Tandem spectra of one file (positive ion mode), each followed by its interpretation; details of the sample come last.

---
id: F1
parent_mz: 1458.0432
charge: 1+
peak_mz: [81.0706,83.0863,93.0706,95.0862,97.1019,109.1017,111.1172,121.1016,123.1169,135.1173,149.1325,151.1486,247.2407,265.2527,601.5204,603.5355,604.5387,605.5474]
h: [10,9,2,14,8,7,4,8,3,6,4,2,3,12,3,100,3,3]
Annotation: The ion is C81H151O17P2+. Some main peaks are unassigned, so the spectrum may be mixed. Retention 16.1 min. Collision energy 25.

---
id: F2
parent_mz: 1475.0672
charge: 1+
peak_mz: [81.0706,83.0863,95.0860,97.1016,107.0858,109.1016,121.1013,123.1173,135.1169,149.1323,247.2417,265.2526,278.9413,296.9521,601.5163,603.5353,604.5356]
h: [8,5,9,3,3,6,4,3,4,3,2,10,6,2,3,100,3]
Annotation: The ion is C81H154NO17P2+. Some main peaks are unassigned, so the spectrum may be mixed. Retention 16.1 min. Collision energy 25.

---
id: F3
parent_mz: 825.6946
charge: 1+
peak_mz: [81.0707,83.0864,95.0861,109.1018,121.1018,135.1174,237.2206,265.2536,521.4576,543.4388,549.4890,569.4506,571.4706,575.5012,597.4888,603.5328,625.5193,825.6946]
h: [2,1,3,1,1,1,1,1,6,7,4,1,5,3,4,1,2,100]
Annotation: The ion is C51H94NaO6+. Class: Glycerolipids. Retention 15.9 min. Collision energy 25.
Peaks:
- 825.6946 = C51H94NaO6+ precursor
- 625.5193 = C39H70NaO4+
- 597.4888 = C37H66NaO4+
- 571.4706 = C35H64NaO4+
- 265.2536 = C18H33O+
- 237.2206 = C14H30NaO+
- 135.1174 = C10H15+
- 121.1018 = C9H13+
- 109.1018 = C8H13+
- 95.0861 = C7H11+
- 83.0864 = C6H11+
- 81.0707 = C6H9+

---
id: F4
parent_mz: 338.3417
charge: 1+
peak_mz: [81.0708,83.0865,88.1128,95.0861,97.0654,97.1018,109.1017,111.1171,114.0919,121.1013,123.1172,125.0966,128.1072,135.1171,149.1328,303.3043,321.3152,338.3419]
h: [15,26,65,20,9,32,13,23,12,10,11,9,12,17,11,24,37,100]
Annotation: C22H44NO+; most likely C22H43NO as [M+H]+. No structure assigned. Class: Fatty Acyls. Retention 16.0 min. Collision energy 25.
Peaks:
- 338.3419 = C22H44NO+ precursor
- 149.1328 = C11H17+ (C11H27NO lost)
- 135.1171 = C10H15+
- 128.1072 = C7H14NO+
- 125.0966 = C8H13O+
- 123.1172 = C9H15+
- 121.1013 = C9H13+
- 114.0919 = C6H12NO+
- 111.1171 = C8H15+
- 109.1017 = C8H13+
- 97.1018 = C7H13+
- 97.0654 = C6H9O+
- 95.0861 = C7H11+
- 88.1128 = C5H14N+
- 83.0865 = C6H11+
- 81.0708 = C6H9+

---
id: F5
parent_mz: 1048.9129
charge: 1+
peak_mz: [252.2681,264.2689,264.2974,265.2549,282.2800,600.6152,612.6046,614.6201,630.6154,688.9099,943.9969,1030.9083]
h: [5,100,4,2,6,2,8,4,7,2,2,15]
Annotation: Probably HexCer 58:3;O3, C64H121NO9, as [M+H]+. Retention 15.9 min. Collision energy 25.
Peaks:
- 1030.9083 = C64H120NO8+ (H2O lost)
- 282.2800 = C18H36NO+
- 264.2689 = C18H34N+

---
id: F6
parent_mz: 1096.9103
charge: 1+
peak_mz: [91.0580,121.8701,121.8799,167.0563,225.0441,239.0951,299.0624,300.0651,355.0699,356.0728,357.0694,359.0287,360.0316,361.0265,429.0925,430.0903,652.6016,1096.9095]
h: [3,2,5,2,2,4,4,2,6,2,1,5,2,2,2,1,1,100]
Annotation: Reads as siloxane background ion. Retention 16.0 min. Collision energy 25.

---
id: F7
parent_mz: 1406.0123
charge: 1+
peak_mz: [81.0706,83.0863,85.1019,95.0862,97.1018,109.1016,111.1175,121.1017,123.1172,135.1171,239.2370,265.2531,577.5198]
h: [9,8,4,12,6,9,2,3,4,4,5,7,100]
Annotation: The ion is C77H147O17P2+. Some main peaks are unassigned, so the spectrum may be mixed. Retention 16.1 min. Collision energy 25.

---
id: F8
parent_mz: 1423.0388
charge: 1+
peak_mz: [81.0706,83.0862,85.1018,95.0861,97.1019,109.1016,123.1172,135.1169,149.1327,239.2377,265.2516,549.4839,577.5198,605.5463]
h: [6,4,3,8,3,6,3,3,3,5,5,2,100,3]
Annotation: The ion is C77H150NO17P2+. Some main peaks are unassigned, so the spectrum may be mixed. Retention 16.1 min. Collision energy 25.

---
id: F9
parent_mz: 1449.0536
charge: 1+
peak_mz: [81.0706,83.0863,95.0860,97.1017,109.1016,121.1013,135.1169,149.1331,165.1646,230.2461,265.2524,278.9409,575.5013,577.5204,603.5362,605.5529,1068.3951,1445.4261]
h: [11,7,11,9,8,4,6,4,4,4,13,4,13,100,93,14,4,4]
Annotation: The ion is C79H152NO17P2+. Some main peaks are unassigned, so the spectrum may be mixed. Retention 16.1 min. Collision energy 25.

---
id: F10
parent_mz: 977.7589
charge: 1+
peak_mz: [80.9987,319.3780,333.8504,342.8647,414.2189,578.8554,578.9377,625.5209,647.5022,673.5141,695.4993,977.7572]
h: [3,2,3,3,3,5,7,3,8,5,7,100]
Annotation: Tentative composition C63H102NaO6+. Another ion of the same compound would help confirm this. Retention 15.8 min. Collision energy 25.

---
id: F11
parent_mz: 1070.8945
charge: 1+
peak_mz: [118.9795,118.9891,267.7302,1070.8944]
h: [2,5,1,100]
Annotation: Tentative composition C64H121NNaO9+. Another ion of the same compound would help confirm this. Retention 15.9 min. Collision energy 25.

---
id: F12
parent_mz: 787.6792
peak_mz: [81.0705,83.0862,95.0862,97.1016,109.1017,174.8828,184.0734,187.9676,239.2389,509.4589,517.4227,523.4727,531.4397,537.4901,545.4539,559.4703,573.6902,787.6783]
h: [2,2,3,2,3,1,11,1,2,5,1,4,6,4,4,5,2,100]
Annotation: Small ions: 109.1017 C8H13+, 97.1016 C7H13+, 95.0862 C7H11+, 83.0862 C6H11+, 81.0705 C6H9+. Retention 16.0 min. Collision energy 25.

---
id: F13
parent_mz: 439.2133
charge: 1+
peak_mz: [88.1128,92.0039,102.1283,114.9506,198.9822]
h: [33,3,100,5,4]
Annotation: Small ions: 102.1283 C6H16N+, 88.1128 C5H14N+. Retention 15.9 min. Collision energy 25.

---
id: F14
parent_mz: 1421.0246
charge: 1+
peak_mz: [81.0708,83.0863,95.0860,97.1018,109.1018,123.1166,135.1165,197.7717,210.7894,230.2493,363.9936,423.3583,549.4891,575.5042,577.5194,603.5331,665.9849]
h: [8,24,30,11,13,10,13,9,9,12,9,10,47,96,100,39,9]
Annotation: The ion is C77H148NO17P2+. Some main peaks are unassigned, so the spectrum may be mixed. Retention 15.8 min. Collision energy 25.

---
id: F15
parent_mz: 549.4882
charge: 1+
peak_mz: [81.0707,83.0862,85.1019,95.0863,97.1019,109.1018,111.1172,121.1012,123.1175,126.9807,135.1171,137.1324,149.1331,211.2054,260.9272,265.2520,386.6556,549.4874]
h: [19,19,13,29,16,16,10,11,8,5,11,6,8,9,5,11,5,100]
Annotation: C35H65O4+; most likely C35H66O5 as [M+H-H2O]+. No structure assigned. Class: Glycerolipids. Retention 15.8 min. Collision energy 25.
Peaks:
- 549.4874 = C35H65O4+ precursor
- 149.1331 = C11H17+
- 137.1324 = C10H17+
- 135.1171 = C10H15+
- 123.1175 = C9H15+
- 121.1012 = C9H13+
- 111.1172 = C8H15+
- 109.1018 = C8H13+
- 97.1019 = C7H13+
- 95.0863 = C7H11+
- 85.1019 = C6H13+
- 83.0862 = C6H11+
- 81.0707 = C6H9+

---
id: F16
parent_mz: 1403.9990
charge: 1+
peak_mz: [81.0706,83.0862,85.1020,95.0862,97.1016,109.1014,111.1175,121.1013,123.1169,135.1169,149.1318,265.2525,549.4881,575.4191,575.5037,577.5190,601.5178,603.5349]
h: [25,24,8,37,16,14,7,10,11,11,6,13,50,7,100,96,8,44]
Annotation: The ion is C77H145O17P2+. Some main peaks are unassigned, so the spectrum may be mixed. Retention 15.8 min. Collision energy 25.

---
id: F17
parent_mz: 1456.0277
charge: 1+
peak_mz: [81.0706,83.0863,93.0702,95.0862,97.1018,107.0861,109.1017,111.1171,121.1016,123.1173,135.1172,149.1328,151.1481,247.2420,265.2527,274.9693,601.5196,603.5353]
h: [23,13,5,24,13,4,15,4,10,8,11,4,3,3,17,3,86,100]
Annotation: The ion is C81H149O17P2+. Some main peaks are unassigned, so the spectrum may be mixed. Retention 15.8 min. Collision energy 25.

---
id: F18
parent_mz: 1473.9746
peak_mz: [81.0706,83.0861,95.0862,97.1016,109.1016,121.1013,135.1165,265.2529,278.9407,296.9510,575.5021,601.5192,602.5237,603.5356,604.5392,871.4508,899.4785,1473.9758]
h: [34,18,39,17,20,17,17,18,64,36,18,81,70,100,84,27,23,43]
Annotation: Small ions: 121.1013 C9H13+, 109.1016 C8H13+, 97.1016 C7H13+, 95.0862 C7H11+, 83.0861 C6H11+, 81.0706 C6H9+. The spectrum may be mixed. Retention 15.8 min. Collision energy 25.

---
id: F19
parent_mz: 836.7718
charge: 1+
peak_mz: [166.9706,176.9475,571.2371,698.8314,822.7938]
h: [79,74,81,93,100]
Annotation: Tentative composition C52H102NO6+. A better scan would help confirm this. Some main peaks are unassigned, so the spectrum may be mixed. Retention 16.0 min. Collision energy 25.

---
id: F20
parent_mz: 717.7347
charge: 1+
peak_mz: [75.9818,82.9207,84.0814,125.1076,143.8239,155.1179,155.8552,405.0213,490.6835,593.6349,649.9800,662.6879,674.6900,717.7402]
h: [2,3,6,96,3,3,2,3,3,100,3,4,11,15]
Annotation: Small ions: 125.1076 C7H13N2+, 84.0814 C5H10N+. Retention 15.8 min. Collision energy 25.

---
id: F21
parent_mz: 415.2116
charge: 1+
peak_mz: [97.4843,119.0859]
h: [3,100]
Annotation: The ion is C24H31O6+. Retention 15.9 min. Collision energy 25.
Candidates, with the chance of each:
- Schizandrin, COc1cc2c(c(OC)c1OC)-c1c(cc(OC)c(OC)c1OC)CC(C)(O)C(C)C2 as [M+H-H2O]+: 0.30
- Dimethyldibenzylidene sorbitol, Cc1ccc(C2OC3COC(c4ccc(C)c(C)c4)OC3C(C(O)CO)O2)cc1C as [M+H]+: 0.05
- CCc1ccc(C2OC3COC(c4ccc(CC)cc4)OC3C(C(O)CO)O2)cc1 as [M+H]+: 0.04
- not listed: 0.61
Peaks:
- 119.0859 = C9H11+

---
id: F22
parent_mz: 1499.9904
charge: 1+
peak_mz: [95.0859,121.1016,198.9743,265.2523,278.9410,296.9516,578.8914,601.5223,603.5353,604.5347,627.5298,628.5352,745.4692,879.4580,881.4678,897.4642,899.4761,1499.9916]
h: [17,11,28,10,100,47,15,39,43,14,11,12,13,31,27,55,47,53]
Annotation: Small ions: 121.1016 C9H13+, 95.0859 C7H11+. Retention 15.9 min. Collision energy 25.

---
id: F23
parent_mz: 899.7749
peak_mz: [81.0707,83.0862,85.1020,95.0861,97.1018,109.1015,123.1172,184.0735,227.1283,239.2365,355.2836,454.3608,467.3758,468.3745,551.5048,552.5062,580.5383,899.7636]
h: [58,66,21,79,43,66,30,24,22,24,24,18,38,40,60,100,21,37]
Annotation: C53H104NO9+; most likely C53H100O9 as [M+NH4]+. No structure assigned. The selected precursor is its M+1 isotope peak. Retention 15.9 min. Collision energy 25.

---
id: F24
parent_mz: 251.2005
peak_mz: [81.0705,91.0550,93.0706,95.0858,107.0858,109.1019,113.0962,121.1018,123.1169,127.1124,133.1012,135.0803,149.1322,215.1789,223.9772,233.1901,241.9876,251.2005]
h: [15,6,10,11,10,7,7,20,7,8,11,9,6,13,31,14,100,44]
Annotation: The ion is C16H27O2+. Retention 15.9 min. Collision energy 25.

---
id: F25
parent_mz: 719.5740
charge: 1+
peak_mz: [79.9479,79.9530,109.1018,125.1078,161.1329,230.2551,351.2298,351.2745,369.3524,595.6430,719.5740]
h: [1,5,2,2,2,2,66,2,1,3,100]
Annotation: Tentative composition C49H76NaO2+. Retention 16.1 min. Collision energy 25.

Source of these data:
Instrument: Thermo Q Exactive Orbitrap
Run details: method: positive ion mode; run type: pooled QC; chromatography: Reversed phase; ACQUITY UPLC CSH C18 (150 x 2.1mm,1.7um); material: Renal cancer cells (RCC4); sample source: Renal cancer cells (RCC4) Factor Value[Ion
Project: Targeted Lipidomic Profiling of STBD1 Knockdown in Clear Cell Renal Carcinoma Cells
